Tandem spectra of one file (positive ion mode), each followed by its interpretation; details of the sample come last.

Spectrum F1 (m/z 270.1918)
(270.191 1.000) = C12H24N5O2+ precursor
(211.143 0.265) = C11H19N2O2+
(183.149 0.125) = C10H19N2O+
(212.150 0.081) = C9H18N5O+
(253.164 0.039) = C12H21N4O2+
(120.080 0.025) = C8H10N+
(182.160 0.023)
(252.162 0.020)
(254.168 0.019)
(210.162 0.019) = C11H20N3O+
(136.072 0.018)
(228.122 0.018)
(245.116 0.017)
(130.047 0.017)
(166.029 0.014)
(126.052 0.014)
(251.076 0.014)
(110.069 0.013) = C5H8N3+
(87.090 0.013) = C4H11N2+
(144.100 0.012)
(159.062 0.012)
(167.151 0.012)
(225.173 0.012) = C11H21N4O+
(175.113 0.012)
(261.113 0.012)
(166.125 0.012)
(183.084 0.012)
(170.080 0.012)
(229.081 0.012)
(116.072 0.011) = C5H10NO2+
(231.151 0.011)
(160.074 0.011)
(233.115 0.011)
(166.078 0.011)
(195.150 0.011) = C11H19N2O+
Which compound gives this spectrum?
Tentative composition C12H24N5O2+. Elutes at 0.9 min.
Ranked candidates for C12H23N5O2 [M+H]+: cyclo(L-Leu-Arg), CC(C)CC1NC(=O)C(CCCNC(=N)N)NC1=O: 0.33 | none of these: 0.67

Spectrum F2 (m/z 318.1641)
(187.070 1.000) = C7H11N2O4+
(318.166 0.632) = C13H24N3O6+ precursor
(229.116 0.503) = C10H17N2O4+
(201.121 0.434) = C9H17N2O3+
(132.102 0.266) = C6H14NO2+
(159.072 0.266)
(173.127 0.229) = C8H17N2O2+
(303.092 0.215)
(189.122 0.155) = C8H17N2O3+
(141.062 0.151)
(86.095 0.149) = C5H12N+
(202.123 0.146)
(316.192 0.134)
(132.085 0.125)
(116.068 0.120)
(203.103 0.105) = C8H15N2O4+
(248.135 0.101)
(300.151 0.100)
(197.130 0.090) = C10H17N2O2+
(188.067 0.086) = C6H10N3O4+
(217.156 0.079) = C10H21N2O3+
(175.114 0.074)
(189.089 0.071)
(203.077 0.071)
(170.062 0.067)
(188.120 0.066) = C11H14N3+
(171.111 0.063) = C8H15N2O2+
(117.077 0.060)
(230.111 0.058) = C9H16N3O4+
(184.156 0.057)
(205.070 0.056) = C8H13O6+
(294.145 0.055)
(98.097 0.055) = C6H12N+
(183.115 0.053) = C9H15N2O2+
(129.102 0.050) = C6H13N2O+
(113.112 0.050)
Identity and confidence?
Likely formula C13H23N3O6 ([M+H]+, ion C13H24N3O6+). This scan alone may not settle the call. Elutes at 0.9 min.

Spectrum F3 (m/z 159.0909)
(159.092 1.000) = C10H11N2+ precursor
(132.079 0.040) = C9H10N+
(142.063 0.020) = C10H8N+
(133.085 0.014)
(130.052 0.012)
(90.048 0.011)
(96.029 0.009)
(118.084 0.009)
Annotation?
Likely formula C10H10N2 ([M+H]+, ion C10H11N2+). This scan alone may not settle the call. Elutes at 1.1 min.
Ranked candidates: 3-methyl-1,2-dihydroindole-3-carbonitrile, CC1(C#N)CNc2ccccc21 as [M+H]+: 0.10 | 1,2,3,4-tetrahydroisoquinoline-3-carbonitrile, N#CC1Cc2ccccc2CN1 as [M+H]+: 0.04 | 3-amino-1,3,4,5-tetrahydro-1-benzazepin-2-one, NC1CCc2ccccc2NC1=O as [M+H-H2O]+: 0.03 | none of these: 0.83

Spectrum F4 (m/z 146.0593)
(146.059 1.000) = C9H8NO+ precursor
(118.065 0.272) = C8H8N+
(91.054 0.033) = C7H7+
(136.089 0.018)
(130.085 0.017)
(117.053 0.014)
(119.023 0.014)
(122.021 0.014)
(99.043 0.013)
(118.034 0.011)
What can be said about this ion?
The ion is C9H8NO+. Likely class: Indoles and derivatives. This scan alone may not settle the call. Elutes at 1.0 min.

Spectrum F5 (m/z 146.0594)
(146.060 1.000) = C9H8NO+ precursor
(118.065 0.299) = C8H8N+
(86.098 0.044)
(130.051 0.025)
(100.090 0.024)
(102.054 0.021)
(87.098 0.021)
(92.941 0.017)
(127.065 0.017)
(117.053 0.013)
Annotation?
The ion is C9H8NO+. Likely class: Indoles and derivatives. This scan alone may not settle the call. Elutes at 1.0 min.

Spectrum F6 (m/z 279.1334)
(279.133 1.000) = C14H19N2O4+ precursor
(116.069 0.358) = C5H10NO2+
(136.075 0.258) = C8H10NO+
(166.085 0.065) = C9H12NO2+
(114.058 0.054)
(262.110 0.051) = C14H16NO4+
(119.047 0.049) = C3H7N2O3+
(233.128 0.030) = C13H17N2O2+
(200.074 0.028)
(190.065 0.026) = C14H8N+
(236.139 0.026)
(147.044 0.026) = C9H7O2+
(262.086 0.021)
(187.110 0.021) = C13H15O+
(118.082 0.021)
(187.074 0.020) = C12H11O2+
(264.081 0.020)
(263.108 0.020)
(103.039 0.020) = C4H7O3+
(219.110 0.020) = C12H15N2O2+
(128.043 0.019)
(244.158 0.018)
(129.100 0.018)
(86.095 0.017) = C5H12N+
(112.094 0.017)
(232.142 0.017)
(158.056 0.017)
(205.079 0.016)
(245.064 0.016)
(220.106 0.016)
(185.050 0.015)
(254.142 0.015)
(177.107 0.015)
(120.047 0.014)
(160.116 0.014)
(235.106 0.014) = C12H15N2O3+
What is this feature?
Likely tyrosyl-proline, NC(Cc1ccc(O)cc1)C(=O)N1CCCC1C(=O)O or a close isomer (C14H18N2O4, [M+H]+). Likely class: Carboxylic acids and derivatives. Elutes at 0.9 min.
Ranked candidates for C14H18N2O4 [M+H]+: tyrosyl-proline, NC(Cc1ccc(O)cc1)C(=O)N1CCCC1C(=O)O: 0.43 | none of these: 0.57

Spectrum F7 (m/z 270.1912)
(270.190 1.000) = C12H24N5O2+ precursor
(211.142 0.338)
(183.144 0.080)
(212.147 0.066)
(253.166 0.031) = C12H21N4O2+
(184.147 0.019)
(86.099 0.018)
(166.120 0.014)
Annotation?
Tentative composition C12H24N5O2+. This scan alone may not settle the call. Elutes at 1.0 min.
Ranked candidates for C12H23N5O2 [M+H]+: cyclo(L-Leu-Arg), CC(C)CC1NC(=O)C(CCCNC(=N)N)NC1=O: 0.24 | CCC(C)C1NC(=O)C(CCCNC(=N)N)NC1=O (in silico): 0.03 | none of these: 0.73

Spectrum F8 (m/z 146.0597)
(146.060 1.000) = C9H8NO+ precursor
(118.065 0.301) = C8H8N+
(119.069 0.038)
(100.077 0.023)
(86.100 0.023)
(130.046 0.019)
(102.058 0.017)
(130.086 0.017)
(120.083 0.012)
Annotation?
The ion is C9H8NO+. Likely class: Indoles and derivatives. This scan alone may not settle the call. Elutes at 1.0 min.

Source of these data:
Source: Staphylococcus epidermidis
Acquired on: maXis
Setting: healthy human skin isolate
Material: bacterial culture supernatant extract
Extract: methanol
Medium: Tryptic Soy Broth
Study: Staphylococcus healthy skin isolates
